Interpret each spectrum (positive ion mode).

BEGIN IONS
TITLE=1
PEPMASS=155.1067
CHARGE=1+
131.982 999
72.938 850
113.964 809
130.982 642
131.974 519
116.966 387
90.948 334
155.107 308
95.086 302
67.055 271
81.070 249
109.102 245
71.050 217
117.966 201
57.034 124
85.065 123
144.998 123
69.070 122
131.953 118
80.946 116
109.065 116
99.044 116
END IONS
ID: Best ion formula, uncertain: C9H15O2+. The call may need more than this one scan. Much of the strong signal is not assigned to this ion. Elutes at 0.4 min.

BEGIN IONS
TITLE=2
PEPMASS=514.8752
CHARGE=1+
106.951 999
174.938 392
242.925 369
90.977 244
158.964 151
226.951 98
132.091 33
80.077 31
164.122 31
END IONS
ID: Likely inorganic or metal-containing ion. Elutes at 0.6 min.

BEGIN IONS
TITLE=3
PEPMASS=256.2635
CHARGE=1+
256.263 999 precursor
60.045 143 C2H6NO+
57.071 116 C4H9+
88.076 104 C4H10NO+
71.086 64 C5H11+
84.960 59
181.972 57
224.115 54
102.092 41 C5H12NO+
85.101 36 C6H13+
50.919 35
END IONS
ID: C16H34NO+; most likely C16H33NO as [M+H]+. No structure assigned. A better scan would help confirm this. Elutes at 0.5 min.
Candidates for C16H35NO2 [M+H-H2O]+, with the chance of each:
- Lauryldiethanolamine, CCCCCCCCCCCCN(CCO)CCO (15%)
- not listed (85%)

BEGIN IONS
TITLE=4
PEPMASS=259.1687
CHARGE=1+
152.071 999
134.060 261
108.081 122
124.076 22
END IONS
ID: By mass alone: 108.081 C7H10N+. Elutes at 0.8 min.

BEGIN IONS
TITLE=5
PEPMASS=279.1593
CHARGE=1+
149.023 999 C8H5O3+
57.071 275 C4H9+
79.055 120 C6H7+
219.058 96
255.880 95
259.068 74
222.978 71
101.031 61
109.923 60
END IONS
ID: C16H23O4+; most likely C16H22O4 as [M+H]+. No structure assigned. Elutes at 0.4 min.
Candidates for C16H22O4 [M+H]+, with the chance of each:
- Dibutyl phthalate, CCCCOC(=O)c1ccccc1C(=O)OCCCC (30%)
- Diisobutyl phthalate, CC(C)COC(=O)c1ccccc1C(=O)OCC(C)C (6%)
- not listed (64%)

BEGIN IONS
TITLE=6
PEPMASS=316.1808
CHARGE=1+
210.115 999 C14H14N2+•
316.181 544 precursor
301.157 459 C20H19N3+•
300.150 137 C20H18N3+ (loss of CH4)
183.105 69
225.126 53
198.115 52
195.092 49 C13H11N2+
224.118 38
209.107 36
286.134 36
223.123 29
208.100 27
106.066 21
211.123 20
END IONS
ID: Best ion formula, uncertain: C21H22N3+. Elutes at 0.9 min.
Candidates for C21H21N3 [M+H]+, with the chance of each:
- CC1=CC(=C(c2ccc(N)cc2)c2ccc(N)c(C)c2)C=CC1=N (27%)
- CN=C1C=CC(=C(c2ccc(N)cc2)c2ccc(NC)cc2)C=C1 (4%)
- not listed (69%)

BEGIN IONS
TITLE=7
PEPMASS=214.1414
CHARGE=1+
214.143 999 precursor
98.097 925 C6H12N+
181.973 393
196.133 305
58.066 217 C3H8N+
57.071 178 C4H9+
70.066 120 C4H8N+
86.097 116 C5H12N+
72.081 109 C4H10N+
182.118 96
156.102 89
197.129 89
196.170 89
115.087 86
84.081 80 C5H10N+
109.101 80 C8H13+
178.123 73
71.086 72 C5H11+
182.154 72
196.077 70
85.065 64 C5H9O+
100.076 64 C5H10NO+
END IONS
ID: [M+Na]+ of C9H21NO3, probably Triisopropanolamine, CC(O)CN(CC(C)O)CC(C)O. This ion alone may not settle the call. Elutes at 0.6 min.

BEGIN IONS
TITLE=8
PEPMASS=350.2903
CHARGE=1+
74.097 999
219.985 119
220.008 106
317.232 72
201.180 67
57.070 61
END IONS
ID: By mass alone: 74.097 C4H12N+, 57.070 C4H9+. Formula candidates: C18H40NO5+ (score 0.57, explains 51%). Elutes at 0.5 min.

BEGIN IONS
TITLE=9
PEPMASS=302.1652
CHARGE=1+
302.165 999 precursor
196.100 417 C13H12N2+•
287.142 216 C19H17N3+•
195.091 47 C13H11N2+
272.130 25
287.177 21
74.097 20 C4H12N+
286.133 20
271.122 16
181.076 15
169.089 14
109.888 12
69.999 10
END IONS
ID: C20H20N3+; most likely C20H19N3 as [M+H]+. No structure assigned. Elutes at 1.0 min.

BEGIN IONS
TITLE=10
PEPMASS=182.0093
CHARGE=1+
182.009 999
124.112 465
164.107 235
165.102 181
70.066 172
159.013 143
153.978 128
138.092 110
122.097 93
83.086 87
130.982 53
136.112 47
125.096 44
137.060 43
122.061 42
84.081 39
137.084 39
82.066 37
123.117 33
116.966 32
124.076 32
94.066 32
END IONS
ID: Losses from the precursor: C2H4 to 153.978. Elutes at 0.6 min.

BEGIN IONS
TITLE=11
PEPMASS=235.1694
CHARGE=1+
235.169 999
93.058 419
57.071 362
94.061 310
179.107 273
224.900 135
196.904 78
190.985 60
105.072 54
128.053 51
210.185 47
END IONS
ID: Best ion formula, uncertain: C15H23O2+. Elutes at 0.4 min.

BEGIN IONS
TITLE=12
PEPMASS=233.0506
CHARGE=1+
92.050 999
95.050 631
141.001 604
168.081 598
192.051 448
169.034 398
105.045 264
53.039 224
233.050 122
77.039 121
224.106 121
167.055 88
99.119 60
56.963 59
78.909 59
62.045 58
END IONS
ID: Losses from the precursor: CH2O2 + H2O to 169.034. By mass alone: 105.045 C6H5N2+, 92.050 C6H6N+. Elutes at 0.2 min.

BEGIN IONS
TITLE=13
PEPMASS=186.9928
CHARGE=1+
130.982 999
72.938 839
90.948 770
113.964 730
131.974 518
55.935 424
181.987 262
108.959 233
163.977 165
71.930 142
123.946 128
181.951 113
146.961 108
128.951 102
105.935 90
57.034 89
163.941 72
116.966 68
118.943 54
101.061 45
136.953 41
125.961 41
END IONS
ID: Likely inorganic or metal-containing ion. Elutes at 0.4 min.

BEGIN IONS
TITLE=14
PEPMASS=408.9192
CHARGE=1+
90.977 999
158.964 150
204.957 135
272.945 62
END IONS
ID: Likely inorganic or metal-containing ion. Elutes at 0.6 min.

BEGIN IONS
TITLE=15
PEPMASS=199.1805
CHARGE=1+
98.097 999 C6H12N+
74.097 430 C4H12N+
199.180 404 precursor
184.099 326
181.133 177
100.076 150 C5H10NO+ (loss of C6H13N)
154.097 128
126.128 78 C8H16N+ (loss of C3H7NO)
109.076 62 C6H9N2+ (loss of C5H14O)
72.081 57 C4H10N+
72.045 57 C3H6NO+
124.084 53
83.086 46 C6H11+
86.097 45 C5H12N+
154.086 43
58.066 42 C3H8N+
172.076 39
163.122 37
112.112 37
154.122 34
122.105 32
171.091 32
END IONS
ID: C11H23N2O+; most likely C11H22N2O as [M+H]+. No structure assigned. Elutes at 0.6 min.

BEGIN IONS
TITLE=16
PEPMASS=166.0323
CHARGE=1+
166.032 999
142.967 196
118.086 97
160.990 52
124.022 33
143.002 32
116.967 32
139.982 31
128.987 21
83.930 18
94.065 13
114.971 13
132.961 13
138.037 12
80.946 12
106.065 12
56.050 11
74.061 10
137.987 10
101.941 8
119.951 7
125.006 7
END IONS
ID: Losses from the precursor: C2H2O to 124.022. By mass alone: 106.065 C7H8N+, 94.065 C6H8N+. Elutes at 0.3 min.

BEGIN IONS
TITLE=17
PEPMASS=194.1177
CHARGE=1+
194.117 999 precursor
106.065 428 C7H8N+ (loss of C4H8O2)
176.107 261 C11H14NO+ (loss of H2O)
74.097 112 C4H12N+
148.112 98 C10H14N+ (loss of CH2O2)
135.044 97 C8H7O2+ (loss of C3H9N)
170.973 60
121.089 45 C8H11N+•
131.974 42
120.081 36 C8H10N+ (loss of C3H6O2)
149.060 35 C9H9O2+ (loss of C2H7N)
152.071 34 C8H10NO2+ (loss of C3H6)
113.963 33
167.081 31
170.996 30
58.066 30 C3H8N+
141.970 29
110.060 27 C6H8NO+ (loss of C5H8O)
188.923 26
END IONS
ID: C11H16NO2+; most likely C11H15NO2 as [M+H]+. No structure assigned. Elutes at 1.0 min.

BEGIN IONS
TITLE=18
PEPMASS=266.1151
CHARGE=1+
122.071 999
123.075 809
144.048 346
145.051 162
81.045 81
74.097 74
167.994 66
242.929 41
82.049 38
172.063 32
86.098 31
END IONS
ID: [M]+ of C12H17N4OS; best candidate, uncertain: Thiamine, Cc1ncc(C[n+]2csc(CCO)c2C)c(N)n1. What was isolated is the M+1 isotope of that ion. Elutes at 0.7 min.

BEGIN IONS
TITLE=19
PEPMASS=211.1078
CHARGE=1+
152.071 999 C8H10NO2+ (loss of C2H5NO)
86.097 352 C5H12N+
211.107 327 precursor
70.066 307 C4H8N+
134.060 177 C8H8NO+ (loss of C2H7NO2)
140.070 104 C7H10NO2+ (loss of C3H5NO)
183.150 102
98.061 99 C5H8NO+
148.977 59
151.086 50
138.127 47
95.086 40 C7H11+
200.918 39
81.070 35
57.071 34
108.081 29
127.087 27
205.927 27
151.112 27
165.127 26
109.101 26
69.070 24
END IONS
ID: [M+H]+ of C10H14N2O3; best candidate, uncertain: CC(=O)NCc1c(CO)cnc(C)c1O. Elutes at 0.9 min.
Candidates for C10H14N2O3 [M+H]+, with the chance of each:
- CC(=O)NCc1c(CO)cnc(C)c1O (58%)
- CC(=O)NCc1c(C)cc(C)n(O)c1=O (4%)
- not listed (38%)

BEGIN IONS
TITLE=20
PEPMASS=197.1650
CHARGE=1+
112.076 999 C6H10NO+ (loss of C5H11N)
197.165 160 precursor
69.071 156 C5H9+
113.071 75 C5H9N2O+ (loss of C6H12)
57.071 63 C4H9+
81.070 24
95.086 21
END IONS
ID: C11H21N2O+; most likely C11H20N2O as [M+H]+. No structure assigned. Elutes at 0.5 min.
Candidates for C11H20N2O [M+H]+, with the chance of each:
- di(piperidin-1-yl)methanone, O=C(N1CCCCC1)N1CCCCC1 (21%)
- not listed (79%)

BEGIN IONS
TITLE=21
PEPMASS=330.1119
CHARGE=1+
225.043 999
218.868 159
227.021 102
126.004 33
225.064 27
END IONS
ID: Likely siloxane background ion. Elutes at 0.1 min.

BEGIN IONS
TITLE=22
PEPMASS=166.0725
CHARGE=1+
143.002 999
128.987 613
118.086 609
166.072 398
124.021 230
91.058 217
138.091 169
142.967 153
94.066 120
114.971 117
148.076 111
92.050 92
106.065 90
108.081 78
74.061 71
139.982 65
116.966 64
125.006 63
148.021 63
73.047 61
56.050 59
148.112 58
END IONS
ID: Best ion formula, uncertain: C6H8N5O+. The call may need more than this one scan. Elutes at 0.8 min.

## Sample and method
Instrument: Q Exactive HF
Preparation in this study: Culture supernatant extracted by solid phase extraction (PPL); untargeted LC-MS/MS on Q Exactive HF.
Material: culture supernatant
Extract: solid phase extraction (PPL)
Dataset: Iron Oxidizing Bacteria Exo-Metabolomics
Tags: Non-targeted Metabolomics, Iron Oxidizing Bacteria, Exo-Metabolome
Accession: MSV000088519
